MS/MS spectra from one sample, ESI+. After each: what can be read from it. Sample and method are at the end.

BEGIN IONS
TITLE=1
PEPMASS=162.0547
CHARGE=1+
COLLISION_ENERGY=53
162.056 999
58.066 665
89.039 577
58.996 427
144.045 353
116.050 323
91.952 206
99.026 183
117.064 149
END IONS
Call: C9H8NO2+; most likely C9H7NO2 as [M+H]+. No structure assigned. The spectrum may be mixed. It comes off at 5.5 min.

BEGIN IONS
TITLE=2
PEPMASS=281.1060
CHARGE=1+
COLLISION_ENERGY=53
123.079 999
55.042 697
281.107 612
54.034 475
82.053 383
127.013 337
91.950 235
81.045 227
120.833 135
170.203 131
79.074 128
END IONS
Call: C12H17N4O2S+; most likely C12H16N4O2S as [M+H]+. No structure assigned. It comes off at 5.5 min.
Peak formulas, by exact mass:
54.034 C3H4N+
81.045 C4H5N2+
123.079 C6H9N3+•
281.107 C12H17N4O2S+ precursor
Candidates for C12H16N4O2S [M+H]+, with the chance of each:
Cc1ncc(Cn2c(C)c(CCO)sc2=O)c(N)n1 50%
none of these 50%

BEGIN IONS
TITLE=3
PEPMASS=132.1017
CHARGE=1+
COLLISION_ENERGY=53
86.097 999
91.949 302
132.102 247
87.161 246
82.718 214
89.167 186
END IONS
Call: C6H14NO2+; most likely C6H13NO2 as [M+H]+. No structure assigned. A better scan would help confirm this. It comes off at 5.6 min.
Peak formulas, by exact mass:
86.097 C5H12N+ (CH2O2 lost)
132.102 C6H14NO2+ precursor
Candidates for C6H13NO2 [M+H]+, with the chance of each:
Isoleucine, CCC(C)C(N)C(=O)O 25%
Leucine, CC(C)CC(N)C(=O)O 4%
none of these 71%

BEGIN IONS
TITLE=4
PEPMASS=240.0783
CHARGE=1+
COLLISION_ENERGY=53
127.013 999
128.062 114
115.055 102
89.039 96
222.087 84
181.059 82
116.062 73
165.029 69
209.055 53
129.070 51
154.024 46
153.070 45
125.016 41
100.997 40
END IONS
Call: No confident formula. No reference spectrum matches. The spectrum may be mixed. It comes off at 5.6 min.

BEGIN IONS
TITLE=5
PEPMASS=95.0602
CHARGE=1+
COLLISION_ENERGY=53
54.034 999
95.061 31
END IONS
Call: Composition C5H7N2+; not identified further. It comes off at 5.6 min.
Peak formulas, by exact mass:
54.034 C3H4N+ (C2H3N lost)
95.061 C5H7N2+ precursor

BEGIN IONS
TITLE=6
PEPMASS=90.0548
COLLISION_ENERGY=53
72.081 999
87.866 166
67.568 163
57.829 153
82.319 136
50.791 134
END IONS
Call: Composition C3H8NO2+; not identified further. A better scan would help confirm this. Some main peaks are unassigned, so the spectrum may be mixed. It comes off at 5.7 min.

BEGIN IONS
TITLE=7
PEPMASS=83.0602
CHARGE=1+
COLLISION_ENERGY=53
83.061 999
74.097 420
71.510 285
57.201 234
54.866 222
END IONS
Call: Composition C4H7N2+; not identified further. A better scan would help confirm this. It comes off at 5.7 min.

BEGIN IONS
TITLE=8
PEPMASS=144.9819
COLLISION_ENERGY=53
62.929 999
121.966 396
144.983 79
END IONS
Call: Reads as inorganic or metal-containing ion. It comes off at 5.7 min.

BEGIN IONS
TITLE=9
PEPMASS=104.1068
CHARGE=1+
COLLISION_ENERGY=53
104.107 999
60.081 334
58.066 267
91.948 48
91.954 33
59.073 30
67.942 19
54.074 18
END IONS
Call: [M]+ of C5H14NO; a weak lead is Choline, C[N+](C)(C)CCO or something close to it. It comes off at 5.7 min.
Peak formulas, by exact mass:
58.066 C3H8N+ (C2H6O lost)
60.081 C3H10N+ (C2H4O lost)
104.107 C5H14NO+ precursor
Candidates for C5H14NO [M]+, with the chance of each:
Choline, C[N+](C)(C)CCO 23%
none of these 77%

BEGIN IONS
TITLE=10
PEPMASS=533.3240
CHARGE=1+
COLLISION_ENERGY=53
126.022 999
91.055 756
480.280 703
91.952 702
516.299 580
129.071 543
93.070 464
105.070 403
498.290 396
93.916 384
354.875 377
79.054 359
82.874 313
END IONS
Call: [M+NH4]+ of C26H45NO7S; a weak lead is Taurocholic acid, CC(CCC(=O)NCCS(=O)(=O)O)C1CCC2C3C(O)CC4CC(O)CCC4(C)C3CC(O)C12C or something close to it. It comes off at 5.7 min.
Peak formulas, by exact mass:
79.054 C6H7+
91.055 C7H7+
93.070 C7H9+
105.070 C8H9+
126.022 C2H8NO3S+
129.071 C10H9+
480.280 C26H42NO5S+ (2 H2O + NH3 lost)
498.290 C26H44NO6S+ (H2O + NH3 lost)
516.299 C26H46NO7S+ (NH3 lost)
Candidates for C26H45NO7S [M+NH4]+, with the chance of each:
taurohyocholic acid, CC(CCC(=O)NCCS(=O)(=O)O)C1CCC2C3C(O)C(O)C4CC(O)CCC4(C)C3CCC12C 15%
CC(CCC(=O)NCCS(=O)(=O)O)C1CCC2C3(O)CCC4CC(O)CCC4(C)C3CC(O)C12C 14%
CC(CCC(=O)O)C1CCC2C3C(O)CC4CC(NCCS(=O)(=O)O)CCC4(C)C3CC(O)C12C 8%
Taurocholic acid, CC(CCC(=O)NCCS(=O)(=O)O)C1CCC2C3C(O)CC4CC(O)CCC4(C)C3CC(O)C12C 7%
CC(CCC(=O)NCCS(=O)(=O)O)C1CCC2(O)C3C(O)CC4CC(O)CCC4(C)C3CCC12C 5%
none of these 51%

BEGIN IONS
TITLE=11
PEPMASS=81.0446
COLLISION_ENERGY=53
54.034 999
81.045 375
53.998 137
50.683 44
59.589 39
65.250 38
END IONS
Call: C4H5N2+; most likely C4H4N2 as [M+H]+. No structure assigned. It comes off at 5.8 min.
Peak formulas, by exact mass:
54.034 C3H4N+ (HCN lost)
81.045 C4H5N2+ precursor
Candidates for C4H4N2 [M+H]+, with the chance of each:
Pyrimidine, c1cncnc1 29%
Pyridazine, c1ccnnc1 7%
Pyrazine, c1cnccn1 7%
none of these 57%

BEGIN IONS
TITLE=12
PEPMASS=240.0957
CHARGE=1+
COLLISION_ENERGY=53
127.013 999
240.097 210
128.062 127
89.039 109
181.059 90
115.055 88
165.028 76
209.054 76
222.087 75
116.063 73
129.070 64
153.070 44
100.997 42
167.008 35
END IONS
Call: Composition C13H17ClNO+; not identified further. What was isolated is the M+2 isotope of that ion. It comes off at 5.8 min.

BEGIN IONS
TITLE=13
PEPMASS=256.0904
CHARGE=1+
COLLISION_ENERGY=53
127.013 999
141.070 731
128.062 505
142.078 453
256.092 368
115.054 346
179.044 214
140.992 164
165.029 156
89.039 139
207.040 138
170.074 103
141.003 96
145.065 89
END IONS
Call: C13H17ClNO2+; most likely C13H16ClNO2 as [M+H]+. No structure assigned. What was isolated is the M+2 isotope of that ion. It comes off at 5.8 min.

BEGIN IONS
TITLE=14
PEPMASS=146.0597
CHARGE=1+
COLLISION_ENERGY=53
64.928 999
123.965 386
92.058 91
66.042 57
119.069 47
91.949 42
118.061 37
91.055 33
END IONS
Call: Composition C9H8NO+; not identified further. A better scan would help confirm this. Some main peaks are unassigned, so the spectrum may be mixed. It comes off at 5.8 min.

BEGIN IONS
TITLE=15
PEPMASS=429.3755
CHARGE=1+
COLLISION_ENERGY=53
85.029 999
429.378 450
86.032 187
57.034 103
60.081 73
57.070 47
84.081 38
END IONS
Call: Formula candidates: C26H53O2S+ (score 0.09, explains 44%). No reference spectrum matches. It comes off at 5.8 min.

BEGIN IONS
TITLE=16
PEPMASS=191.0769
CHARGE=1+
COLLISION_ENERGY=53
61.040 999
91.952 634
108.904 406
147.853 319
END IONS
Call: Composition C5H11N4O4+; not identified further. A better scan would help confirm this. Some main peaks are unassigned, so the spectrum may be mixed. It comes off at 5.8 min.

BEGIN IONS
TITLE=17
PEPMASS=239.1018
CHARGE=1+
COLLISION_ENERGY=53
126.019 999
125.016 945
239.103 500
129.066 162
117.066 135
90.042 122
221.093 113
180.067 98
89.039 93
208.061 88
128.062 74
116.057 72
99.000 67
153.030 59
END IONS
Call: Composition C13H17ClNO+; not identified further. What was isolated is the M+1 isotope of that ion. It comes off at 5.8 min.

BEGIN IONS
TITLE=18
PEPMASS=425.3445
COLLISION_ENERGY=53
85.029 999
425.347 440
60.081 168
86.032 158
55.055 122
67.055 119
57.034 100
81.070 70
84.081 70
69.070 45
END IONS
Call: Composition C25H46NO4+; not identified further. Class: Fatty Acyls. What was isolated is the M+1 isotope of that ion. It comes off at 5.8 min.

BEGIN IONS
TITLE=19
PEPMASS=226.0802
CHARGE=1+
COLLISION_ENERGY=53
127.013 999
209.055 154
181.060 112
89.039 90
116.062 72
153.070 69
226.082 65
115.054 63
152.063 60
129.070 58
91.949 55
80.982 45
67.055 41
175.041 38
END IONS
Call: Composition C12H15ClNO+; not identified further. What was isolated is the M+2 isotope of that ion. It comes off at 5.8 min.

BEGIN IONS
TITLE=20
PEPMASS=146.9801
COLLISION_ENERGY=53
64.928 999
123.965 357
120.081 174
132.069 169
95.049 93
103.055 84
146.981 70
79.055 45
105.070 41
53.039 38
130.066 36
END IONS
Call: Reads as inorganic or metal-containing ion. A better scan would help confirm this. The spectrum may be mixed. It comes off at 5.9 min.

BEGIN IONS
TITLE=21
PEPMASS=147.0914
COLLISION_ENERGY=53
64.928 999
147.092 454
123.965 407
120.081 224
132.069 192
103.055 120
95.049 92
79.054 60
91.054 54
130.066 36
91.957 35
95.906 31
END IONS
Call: Best ion formula, uncertain: C9H11N2+. Some main peaks are unassigned, so the spectrum may be mixed. The spectrum may be mixed. It comes off at 5.9 min.

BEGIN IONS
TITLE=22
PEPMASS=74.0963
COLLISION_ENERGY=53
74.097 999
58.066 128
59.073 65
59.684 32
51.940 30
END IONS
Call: Composition C4H12N+; not identified further. Class: Organonitrogen compounds. It comes off at 5.9 min.
Peak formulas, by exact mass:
58.066 C3H8N+ (CH4 lost)
74.097 C4H12N+ precursor
Candidates, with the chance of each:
Tetramethylammonium, C[N+](C)(C)C as [M]+ 30%
N,N-Dimethylethylamine, CCN(C)C as [M+H]+ 30%
none of these 40%

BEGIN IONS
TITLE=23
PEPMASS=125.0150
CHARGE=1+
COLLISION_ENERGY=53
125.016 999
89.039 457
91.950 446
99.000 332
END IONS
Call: Best ion formula, uncertain: C7H6Cl+. It comes off at 5.9 min.
Peak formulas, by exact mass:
89.039 C7H5+ (HCl lost)
99.000 C5H4Cl+ (C2H2 lost)
125.016 C7H6Cl+ precursor

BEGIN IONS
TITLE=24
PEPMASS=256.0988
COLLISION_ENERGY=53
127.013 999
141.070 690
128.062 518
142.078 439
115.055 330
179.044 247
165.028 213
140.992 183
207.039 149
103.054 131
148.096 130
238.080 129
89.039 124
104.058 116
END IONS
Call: No confident formula. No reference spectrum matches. The spectrum may be mixed. It comes off at 5.9 min.

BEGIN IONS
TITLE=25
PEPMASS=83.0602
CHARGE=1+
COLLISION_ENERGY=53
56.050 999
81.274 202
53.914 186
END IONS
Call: C4H7N2+; most likely C4H6N2 as [M+H]+. No structure assigned. A better scan would help confirm this. It comes off at 5.9 min.
Peak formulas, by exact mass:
56.050 C3H6N+ (HCN lost)
Candidates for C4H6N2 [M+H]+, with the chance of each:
Fomepizole, Cc1cn[nH]c1 34%
4-methylimidazole, Cc1cnc[nH]1 6%
none of these 60%

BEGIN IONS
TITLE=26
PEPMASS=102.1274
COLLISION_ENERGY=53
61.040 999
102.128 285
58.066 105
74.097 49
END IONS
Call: C6H16N+; most likely C6H15N as [M+H]+. No structure assigned. Some main peaks are unassigned, so the spectrum may be mixed. The spectrum may be mixed. It comes off at 6.0 min.

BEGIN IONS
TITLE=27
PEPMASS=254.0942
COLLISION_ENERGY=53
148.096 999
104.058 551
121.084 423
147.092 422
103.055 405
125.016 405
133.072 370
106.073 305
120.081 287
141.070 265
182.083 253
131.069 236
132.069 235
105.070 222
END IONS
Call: No confident formula. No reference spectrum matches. The spectrum may be mixed. It comes off at 6.0 min.

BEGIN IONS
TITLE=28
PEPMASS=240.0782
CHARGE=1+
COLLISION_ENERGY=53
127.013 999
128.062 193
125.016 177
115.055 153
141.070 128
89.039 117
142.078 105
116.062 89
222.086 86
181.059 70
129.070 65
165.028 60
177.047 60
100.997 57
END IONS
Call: Composition C12H15ClNO2+; not identified further. The spectrum may be mixed. It comes off at 6.0 min.

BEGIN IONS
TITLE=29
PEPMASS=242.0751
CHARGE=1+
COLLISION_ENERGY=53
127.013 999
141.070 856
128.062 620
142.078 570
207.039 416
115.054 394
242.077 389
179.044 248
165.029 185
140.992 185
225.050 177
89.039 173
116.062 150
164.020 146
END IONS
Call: C12H15ClNO2+; most likely C12H14ClNO2 as [M+H]+. No structure assigned. What was isolated is the M+2 isotope of that ion. It comes off at 6.1 min.

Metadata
Organism or sample type: Rattus norvegicus
MS platform: Thermo Q Exactive Orbitrap
Treatment: vehicle (saline)
Health: control (group housed)
Time: 3 weeks treatment
Material: serum
This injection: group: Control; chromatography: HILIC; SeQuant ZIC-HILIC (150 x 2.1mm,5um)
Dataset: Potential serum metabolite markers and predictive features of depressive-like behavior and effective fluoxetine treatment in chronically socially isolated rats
